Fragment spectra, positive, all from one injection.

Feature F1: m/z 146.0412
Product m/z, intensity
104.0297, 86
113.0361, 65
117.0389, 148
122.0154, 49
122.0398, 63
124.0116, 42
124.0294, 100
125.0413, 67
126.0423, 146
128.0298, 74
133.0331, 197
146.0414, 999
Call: Neutral losses: H2O to 128.0298, C2H2O to 104.0297. Observed at 1.9 min.

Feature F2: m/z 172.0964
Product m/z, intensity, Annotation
83.0475, 24, 
83.0846, 102, C6H11+ (loss of C2H3NO3)
95.0491, 14, 
98.0978, 23, 
126.0908, 607, C7H12NO+ (loss of CH2O2)
127.0949, 25, 
130.0078, 19, 
131.0136, 13, 
137.0925, 14, 
153.0878, 17, 
158.0534, 14, 
172.0958, 999, C8H14NO3+ precursor
Call: Likely formula C8H13NO3 ([M+H]+, ion C8H14NO3+). Likely class: Carboxylic acids and derivatives. This scan alone may not settle the call. Confidence 0.90. Observed at 2.3 min.

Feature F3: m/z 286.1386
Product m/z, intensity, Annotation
87.0422, 107, 
88.0465, 63, 
103.0390, 999, C4H7O3+ (loss of C8H13N3O2)
103.0773, 230, 
104.0420, 178, 
104.0771, 80, 
120.0704, 63, 
147.0637, 182, 
152.9528, 63, 
164.0985, 73, 
177.0433, 88, 
191.0922, 115, C8H15O5+ (loss of C4H5N3)
210.1028, 113, 
221.1023, 670, 
222.1013, 115, 
231.0844, 884, C8H13N3O5+•
235.0284, 73, 
258.1451, 77, C11H20N3O4+ (loss of CO)
267.1027, 239, 
268.1067, 126, 
273.9818, 92, 
284.1318, 96, 
Call: Best ion formula, uncertain: C12H20N3O5+. This scan alone may not settle the call. Confidence 0.51. Observed at 1.9 min.

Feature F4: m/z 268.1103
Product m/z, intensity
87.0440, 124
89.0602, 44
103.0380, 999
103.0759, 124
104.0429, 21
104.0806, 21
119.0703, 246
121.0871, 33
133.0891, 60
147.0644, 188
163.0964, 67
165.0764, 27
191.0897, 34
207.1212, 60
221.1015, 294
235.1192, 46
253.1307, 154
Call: By mass alone: 103.0759 C5H11O2+, 87.0440 C4H7O2+. Observed at 1.9 min.

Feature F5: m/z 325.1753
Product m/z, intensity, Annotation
87.0483, 56, 
89.0583, 46, 
103.0386, 999, C4H7O3+
103.0751, 161, C5H11O2+
119.0672, 46, 
133.0849, 181, C6H13O3+ (loss of C10H12N2O2)
147.0627, 150, 
172.0716, 45, 
189.1037, 46, 
191.0590, 46, 
191.0868, 195, 
207.1131, 291, C11H15N2O2+ (loss of C5H10O3)
208.1109, 46, C15H14N+ (loss of CH11NO5)
209.1014, 53, 
249.1468, 48, C15H21O3+ (loss of CH4N2O2)
265.1294, 930, C14H19NO4+•
279.2190, 51, 
296.0051, 59, 
307.0696, 48, 
310.9771, 62, 
311.1332, 433, 
325.1750, 804, C16H25N2O5+ precursor
Call: Best ion formula, uncertain: C16H25N2O5+. This scan alone may not settle the call. Confidence 0.70. Observed at 2.3 min.

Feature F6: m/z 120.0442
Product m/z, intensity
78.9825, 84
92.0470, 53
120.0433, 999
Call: Best ion formula, uncertain: C7H6NO+. This scan alone may not settle the call. Observed at 2.2 min.

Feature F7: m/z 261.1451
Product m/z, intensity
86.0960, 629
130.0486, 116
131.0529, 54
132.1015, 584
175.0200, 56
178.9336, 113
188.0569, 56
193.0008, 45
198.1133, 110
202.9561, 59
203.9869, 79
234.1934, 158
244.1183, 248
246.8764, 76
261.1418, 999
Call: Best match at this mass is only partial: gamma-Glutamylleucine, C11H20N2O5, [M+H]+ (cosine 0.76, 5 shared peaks). Formula candidates: C11H21N2O5+, score 0.88. Top candidate: [M+H]+ of C11H20N2O5. If C11H21N2O5+: peaks explained: 244.1183 C11H18NO5+, 132.1015 C6H14NO2+, 130.0486 C5H8NO3+, 86.0960 C5H12N+. Neutral losses: NH3 to 244.1183, C5H7NO3 to 132.1015. Observed at 1.7 min.

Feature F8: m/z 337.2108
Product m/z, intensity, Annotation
163.1023, 34, 
180.0995, 999, C8H15NNaO2+ (loss of C8H15NO2)
181.1069, 79, 
187.8961, 39, 
198.1056, 52, 
205.0997, 30, 
219.0731, 33, 
225.0483, 30, 
232.9901, 31, 
236.0472, 36, 
241.9919, 31, 
258.0561, 38, 
278.9989, 50, 
281.0708, 34, 
297.0088, 124, 
301.0149, 33, 
303.1459, 42, 
313.2074, 37, 
315.0228, 60, 
319.0268, 38, 
333.0382, 297, 
334.0558, 39, 
Call: Best ion formula, uncertain: C16H30N2NaO4+. This scan alone may not settle the call. Confidence 0.81. Observed at 2.3 min.

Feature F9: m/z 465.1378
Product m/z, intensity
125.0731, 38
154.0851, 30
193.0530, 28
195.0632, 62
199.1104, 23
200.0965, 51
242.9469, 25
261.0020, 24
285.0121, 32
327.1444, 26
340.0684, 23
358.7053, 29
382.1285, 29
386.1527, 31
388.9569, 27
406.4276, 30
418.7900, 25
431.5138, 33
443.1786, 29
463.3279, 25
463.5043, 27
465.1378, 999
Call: Best ion formula, uncertain: C20H26NaO11+. This scan alone may not settle the call. Observed at 2.2 min.

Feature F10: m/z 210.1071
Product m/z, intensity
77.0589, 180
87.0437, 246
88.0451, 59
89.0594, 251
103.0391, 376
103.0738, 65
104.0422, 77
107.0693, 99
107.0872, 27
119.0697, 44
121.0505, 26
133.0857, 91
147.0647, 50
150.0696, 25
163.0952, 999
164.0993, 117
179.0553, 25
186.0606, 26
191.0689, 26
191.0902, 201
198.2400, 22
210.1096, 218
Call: Formula candidates: C6H16N3O5+, score 0.24. By mass alone: 107.0693 C4H11O3+, 103.0391 C4H7O3+, 77.0589 C3H9O2+. Observed at 0.9 min.

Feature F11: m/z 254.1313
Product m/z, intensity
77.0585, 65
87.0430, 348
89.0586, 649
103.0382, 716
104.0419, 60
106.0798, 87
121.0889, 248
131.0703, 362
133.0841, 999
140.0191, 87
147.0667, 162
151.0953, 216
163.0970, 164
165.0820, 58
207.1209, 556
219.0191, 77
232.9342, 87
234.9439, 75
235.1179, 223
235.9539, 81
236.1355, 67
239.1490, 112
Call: Unknown. Observed at 1.9 min.

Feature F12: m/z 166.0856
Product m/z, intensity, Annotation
84.9591, 113, 
103.0522, 41, 
118.0620, 27, 
120.0803, 999, C8H10N+ phenylalanine immonium
121.0643, 26, 
121.0787, 36, 
122.0739, 27, 
125.9854, 70, 
131.0166, 24, 
131.0488, 35, 
132.0528, 30, 
143.9937, 27, 
149.0576, 37, 
166.0856, 370, C9H12NO2+ precursor
Call: Likely Phenylalanine, NC(Cc1ccccc1)C(=O)O (C9H11NO2, [M+H]+). Likely class: Carboxylic acids and derivatives. This scan alone may not settle the call. Confidence 0.90. Observed at 0.7 min.
Chance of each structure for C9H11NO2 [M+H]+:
Phenylalanine, NC(Cc1ccccc1)C(=O)O 0.90
other 0.10

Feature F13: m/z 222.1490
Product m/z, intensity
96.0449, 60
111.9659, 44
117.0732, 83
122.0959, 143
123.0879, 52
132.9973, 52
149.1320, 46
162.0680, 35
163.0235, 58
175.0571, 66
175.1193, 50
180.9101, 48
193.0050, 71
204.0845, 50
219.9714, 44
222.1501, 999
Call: By mass alone: 149.1320 C11H17+, 122.0959 C8H12N+, 96.0449 C5H6NO+. Observed at 2.1 min.

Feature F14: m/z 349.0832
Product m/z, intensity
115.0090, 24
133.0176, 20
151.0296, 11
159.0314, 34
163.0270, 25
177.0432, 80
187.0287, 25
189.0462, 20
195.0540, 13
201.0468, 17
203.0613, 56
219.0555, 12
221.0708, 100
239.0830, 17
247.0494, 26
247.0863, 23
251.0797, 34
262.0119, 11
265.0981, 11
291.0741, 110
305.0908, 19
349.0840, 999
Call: Likely calcium adduct ion: CaC12H21O9+. Confidence 0.79. Observed at 2.2 min.

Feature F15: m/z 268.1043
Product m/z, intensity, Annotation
136.0614, 999, C5H6N5+ (loss of C5H8O4)
137.0647, 136, 
229.8495, 22, 
268.1052, 272, C10H14N5O4+ precursor
Call: Tentatively Adenosine, Nc1ncnc2c1ncn2C1OC(CO)C(O)C1O or a related isomer (C10H13N5O4, [M+H]+). Likely class: Purine nucleosides. This scan alone may not settle the call. Confidence 0.56. Observed at 0.5 min.
Chance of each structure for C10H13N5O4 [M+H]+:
Adenosine, Nc1ncnc2c1ncn2C1OC(CO)C(O)C1O 0.31
2-(6-aminopurin-9-yl)-5-methoxyoxolane-3,4-diol, COC1OC(n2cnc3c(N)ncnc32)C(O)C1O 0.12
2-(6-aminopurin-9-yl)-2-(hydroxymethyl)oxolane-3,4-diol, Nc1ncnc2c1ncn2C1(CO)OCC(O)C1O 0.03
2-(6-aminopurin-9-yl)oxane-3,4,5-triol, Nc1ncnc2c1ncn2C1OCC(O)C(O)C1O 0.03
other 0.51

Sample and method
Source: Homo sapiens
MS platform: maXis impact HD
Material: stool (fecal swab)
Extract: 90% ethanol-water
Method: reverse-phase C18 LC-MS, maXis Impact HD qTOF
Dataset: American Gut Phase 1 - Metabolomics
